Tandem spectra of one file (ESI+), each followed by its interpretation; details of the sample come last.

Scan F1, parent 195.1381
81.0702 [9] [C6H9+] 83.0858 [4] 85.0648 [16] [C5H9O+] 89.0598 [12] 93.0700 [14] [C7H9+]
95.0856 [14] [C7H11+] 107.0855 [20] [C8H11+ (C4H8O2 lost)] 109.1015 [9] [C8H13+ (C4H6O2 lost)] 109.9585 [4] 110.0713 [5]
111.0806 [14] [C7H11O+ (C5H8O lost)] 112.9787 [3] 119.0857 [14] [C9H11+ (C3H8O2 lost)] 121.1013 [57] [C9H13+ (C3H6O2 lost)] 130.9892 [20]
133.0860 [3] 135.0443 [12] 135.1171 [30] [C10H15+ (C2H4O2 lost)] 136.0475 [26] 137.0963 [85] [C9H13O+ (C3H6O lost)]
138.0663 [100] 149.1326 [26] [C11H17+ (CH2O2 lost)] 159.1172 [14] [C12H15+ (2 H2O lost)] 177.1276 [41] [C12H17O+ (H2O lost)] 177.1640 [6]
195.1381 [36] [C12H19O2+ (precursor)]
Result: Composition C12H19O2+; not identified further. This scan alone may not settle the call. Confidence 0.97. Retention time: 3.2 min.

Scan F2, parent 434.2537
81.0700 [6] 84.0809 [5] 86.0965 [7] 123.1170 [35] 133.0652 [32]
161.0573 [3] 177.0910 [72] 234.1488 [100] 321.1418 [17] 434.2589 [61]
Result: Ranked ion formulas (unconfirmed): C24H36NO6+, score 0.84. If C24H36NO6+: main product ions: 234.1488 C14H20NO2+, 177.0910 C11H13O2+, 133.0652 C9H9O+, 123.1170 C9H15+, 81.0700 C6H9+. Retention time: 3.2 min.

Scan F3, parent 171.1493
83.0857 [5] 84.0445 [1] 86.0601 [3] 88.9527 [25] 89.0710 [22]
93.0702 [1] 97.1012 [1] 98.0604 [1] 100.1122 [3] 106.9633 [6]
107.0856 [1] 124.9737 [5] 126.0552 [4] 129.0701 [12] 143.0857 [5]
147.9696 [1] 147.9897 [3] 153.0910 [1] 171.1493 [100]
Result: Likely formula C9H18N2O ([M+H]+, ion C9H19N2O+). Retention time: 3.2 min.

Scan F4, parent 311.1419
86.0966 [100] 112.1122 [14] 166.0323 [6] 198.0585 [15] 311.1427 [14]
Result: Ranked ion formulas (unconfirmed): C15H23N2O3S+, score 0.88. Top candidate: [M+H]+ of C15H22N2O3S. If C15H23N2O3S+: assigned ions: 198.0585 C9H12NO2S+, 166.0323 C8H8NOS+, 112.1122 C7H14N+, 86.0966 C5H12N+. Retention time: 3.2 min.

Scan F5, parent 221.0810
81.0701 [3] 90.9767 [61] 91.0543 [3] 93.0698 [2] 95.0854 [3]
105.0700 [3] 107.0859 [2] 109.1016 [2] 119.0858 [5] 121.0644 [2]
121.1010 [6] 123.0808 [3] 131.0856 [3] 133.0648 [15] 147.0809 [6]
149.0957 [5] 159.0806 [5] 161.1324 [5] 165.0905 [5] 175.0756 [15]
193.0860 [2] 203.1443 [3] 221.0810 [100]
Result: Likely formula C12H12O4 ([M+H]+, ion C12H13O4+). Retention time: 3.2 min.

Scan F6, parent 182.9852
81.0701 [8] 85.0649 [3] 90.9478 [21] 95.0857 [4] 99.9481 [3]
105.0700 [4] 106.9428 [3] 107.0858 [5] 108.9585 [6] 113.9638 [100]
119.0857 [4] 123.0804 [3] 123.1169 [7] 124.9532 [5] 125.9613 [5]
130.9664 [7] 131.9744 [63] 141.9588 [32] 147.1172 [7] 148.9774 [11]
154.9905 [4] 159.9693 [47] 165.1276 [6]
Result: Reads as inorganic or metal-containing ion. Confidence 0.80. Retention time: 3.3 min.

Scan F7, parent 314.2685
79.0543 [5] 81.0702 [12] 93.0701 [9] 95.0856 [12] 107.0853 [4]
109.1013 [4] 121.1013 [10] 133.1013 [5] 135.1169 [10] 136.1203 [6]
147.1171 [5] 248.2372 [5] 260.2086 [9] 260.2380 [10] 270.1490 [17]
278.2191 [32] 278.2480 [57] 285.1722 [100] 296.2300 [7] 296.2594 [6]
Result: Likely formula C18H35NO3 ([M+H]+, ion C18H36NO3+). Retention time: 3.3 min.

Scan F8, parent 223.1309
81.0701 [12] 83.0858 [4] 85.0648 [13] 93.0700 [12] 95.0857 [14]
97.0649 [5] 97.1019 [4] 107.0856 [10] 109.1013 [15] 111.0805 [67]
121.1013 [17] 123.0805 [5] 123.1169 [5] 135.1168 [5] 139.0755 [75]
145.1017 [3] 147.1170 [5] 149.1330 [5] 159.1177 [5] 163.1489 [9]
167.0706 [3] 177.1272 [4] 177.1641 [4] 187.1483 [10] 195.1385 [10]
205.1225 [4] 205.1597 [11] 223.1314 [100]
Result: Low-mass fragments fit 135.1168 C10H15+, 123.1169 C9H15+, 123.0805 C8H11O+, 111.0805 C7H11O+, 109.1013 C8H13+, 97.0649 C6H9O+, 95.0857 C7H11+, 85.0648 C5H9O+, 81.0701 C6H9+. Retention time: 3.4 min.

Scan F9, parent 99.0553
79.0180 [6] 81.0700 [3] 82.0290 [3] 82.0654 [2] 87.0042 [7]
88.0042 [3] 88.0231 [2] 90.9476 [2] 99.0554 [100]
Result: Composition C4H7N2O+; not identified further. This scan alone may not settle the call. Retention time: 3.4 min.

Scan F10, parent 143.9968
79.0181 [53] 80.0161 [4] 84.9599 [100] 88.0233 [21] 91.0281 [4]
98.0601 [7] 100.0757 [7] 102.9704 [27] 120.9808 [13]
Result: Reads as calcium adduct ion (CaC3H6NO3+). Confidence 0.58. Retention time: 3.4 min.

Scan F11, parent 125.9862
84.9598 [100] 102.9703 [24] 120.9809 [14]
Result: Reads as calcium adduct ion (CaC3H4NO2+). Confidence 0.65. Retention time: 3.4 min.

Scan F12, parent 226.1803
81.0702 [17] [C6H9+] 83.0860 [15] [C6H11+] 84.0809 [3] [C5H10N+] 84.9599 [19] 93.0699 [5] [C7H9+]
95.0856 [20] [C7H11+] 97.0649 [3] [C6H9O+] 97.1014 [8] [C7H13+] 107.0858 [15] [C8H11+] 111.0804 [4] [C7H11O+]
121.1013 [12] [C9H13+] 123.1167 [3] [C9H15+] 124.1121 [4] [C8H14N+] 125.0959 [3] [C8H13O+] 132.9669 [3]
143.9971 [14] 161.9694 [4] 162.0076 [47] 163.1487 [30] [C12H19+ (CH5NO2 lost)] 172.1202 [3]
173.1325 [4] [C13H17+ (2 H2O + NH3 lost)] 180.0181 [5] 180.1748 [59] [C12H22N+ (CH2O2 lost)] 181.1589 [9] [C12H21O+ (CH3NO lost)] 198.1852 [5] [C12H24NO+ (CO lost)]
208.1421 [3] 208.1706 [12] [C13H22NO+ (H2O lost)] 226.1804 [100] [C13H24NO2+ (precursor)]
Result: Tentative composition C13H24NO2+. Confidence 0.80. Retention time: 3.4 min.

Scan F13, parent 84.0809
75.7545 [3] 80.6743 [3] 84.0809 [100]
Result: Composition C5H10N+; not identified further. This scan alone may not settle the call. Retention time: 3.5 min.

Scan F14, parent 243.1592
81.0701 [18] [C6H9+] 83.0498 [8] [C5H7O+] 83.0857 [10] [C6H11+] 91.0547 [6] [C7H7+] 93.0703 [6] [C7H9+]
95.0857 [27] [C7H11+] 97.0653 [8] [C6H9O+] 97.1016 [5] [C7H13+] 105.0700 [14] [C8H9+] 107.0859 [7] [C8H11+]
109.1015 [8] [C8H13+] 119.0857 [17] [C9H11+] 121.1020 [7] [C9H13+] 123.0803 [13] [C8H11O+] 133.1015 [14] [C10H13+]
135.1172 [8] [C10H15+] 137.1327 [11] [C10H17+] 144.0814 [5] 147.1179 [7] [C11H15+ (C2H8O4 lost)] 161.1327 [67] [C12H17+ (CH6O4 lost)]
171.1170 [18] [C13H15+ (H8O4 lost)] 179.1434 [46] [C12H19O+ (CH2O2 + H2O lost)] 189.1275 [22] [C13H17O+ (3 H2O lost)] 189.1651 [6] 199.1339 [5] [C11H19O3+ (C2H4O lost)]
207.1379 [14] [C13H19O2+ (2 H2O lost)] 225.1485 [11] [C13H21O3+ (H2O lost)] 243.1601 [100] [C13H23O4+ (precursor)]
Result: Tentatively the lipid FA 13:2;O2 (C13H22O4, [M+H]+). Confidence 0.51. Retention time: 3.6 min.

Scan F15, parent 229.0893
81.0702 [24] [C6H9+] 83.0859 [5] [C6H11+] 95.0855 [31] [C7H11+] 96.0891 [18] 97.0653 [4] [C6H9O+]
97.1014 [9] [C7H13+] 99.0805 [4] [C6H11O+] 105.0336 [19] [C7H5O+] 107.0856 [4] [C8H11+] 109.1014 [22] [C8H13+]
110.1044 [8] 111.0440 [9] [C6H7O2+] 123.1173 [5] [C9H15+] 127.0215 [89] [C6H7OS+] 135.0809 [14] [C9H11O+ (C2H6O2S lost)]
151.0391 [29] [C8H7O3+ (C3H10S lost)] 151.1479 [4] 155.0163 [45] [C7H7O2S+ (C4H10O lost)] 155.0700 [6] [C8H11O3+ (C3H6S lost)] 175.1486 [20]
176.1521 [7] 181.0972 [6] 187.0424 [5] [C8H11O3S+ (C3H6 lost)] 193.1594 [6] 194.1620 [6]
197.0635 [100] [C10H13O2S+ (CH4O lost)] 212.0659 [68] 229.0859 [45]
Result: Likely formula C11H16O3S ([M+H]+, ion C11H17O3S+). Confidence 0.89. Retention time: 3.6 min.

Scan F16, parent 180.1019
97.9916 [3] 116.0020 [3] 120.0445 [5] [C7H6NO+ (C3H8O lost)] 137.0473 [22] [C7H7NO2+•] 152.0709 [78] [C8H10NO2+ (C2H4 lost)]
165.0788 [20] [C9H11NO2+•] 180.1021 [100] [C10H14NO2+ (precursor)]
Result: [M+H]+ of C10H13NO2; best candidate, uncertain: ethyl 4-(methylamino)benzoate, CCOC(=O)c1ccc(NC)cc1. Confidence 0.54. Retention time: 3.7 min.
Chance of each structure for C10H13NO2 [M+H]+: ethyl 4-(methylamino)benzoate, CCOC(=O)c1ccc(NC)cc1 0.54; none of these 0.46

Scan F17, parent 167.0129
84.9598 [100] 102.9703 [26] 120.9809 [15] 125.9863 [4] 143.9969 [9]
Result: Reads as inorganic or metal-containing ion. Confidence 0.80. Retention time: 3.7 min.

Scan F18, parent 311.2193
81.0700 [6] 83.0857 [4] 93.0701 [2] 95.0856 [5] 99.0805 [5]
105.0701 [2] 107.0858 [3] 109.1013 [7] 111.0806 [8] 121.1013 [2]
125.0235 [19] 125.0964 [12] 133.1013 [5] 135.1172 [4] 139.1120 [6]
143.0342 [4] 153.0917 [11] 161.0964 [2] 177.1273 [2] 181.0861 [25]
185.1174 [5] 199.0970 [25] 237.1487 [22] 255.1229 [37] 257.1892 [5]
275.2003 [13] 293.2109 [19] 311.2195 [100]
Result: Low-mass fragments fit 111.0806 C7H11O+, 109.1013 C8H13+, 107.0858 C8H11+, 105.0701 C8H9+, 99.0805 C6H11O+, 95.0856 C7H11+, 93.0701 C7H9+, 83.0857 C6H11+, 81.0700 C6H9+. Retention time: 3.7 min.

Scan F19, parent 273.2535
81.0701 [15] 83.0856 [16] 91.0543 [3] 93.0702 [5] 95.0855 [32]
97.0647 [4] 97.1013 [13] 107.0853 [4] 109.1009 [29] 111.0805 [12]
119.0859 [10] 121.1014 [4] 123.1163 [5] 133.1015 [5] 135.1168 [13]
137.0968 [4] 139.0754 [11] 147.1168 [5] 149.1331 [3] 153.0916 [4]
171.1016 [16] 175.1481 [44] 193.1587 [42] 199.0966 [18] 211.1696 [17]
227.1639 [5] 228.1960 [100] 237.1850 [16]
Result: Neutral losses: C2H7N to 228.1960. Low-mass fragments fit 109.1009 C8H13+, 97.1013 C7H13+, 95.0855 C7H11+, 83.0856 C6H11+, 81.0701 C6H9+. Ranked ion formulas (unconfirmed): C15H33N2O2+, score 0.08. Retention time: 3.8 min.

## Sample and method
Species: Homo sapiens
Mass spectrometer: Q Exactive
Study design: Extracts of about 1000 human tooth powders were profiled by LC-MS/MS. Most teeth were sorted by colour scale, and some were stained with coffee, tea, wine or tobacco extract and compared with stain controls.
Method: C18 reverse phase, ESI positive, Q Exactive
Material: tooth powder
Extract: methanol-water (1:1)
Clinical group: no disease reported
Title: phase2 1000 teeth
MassIVE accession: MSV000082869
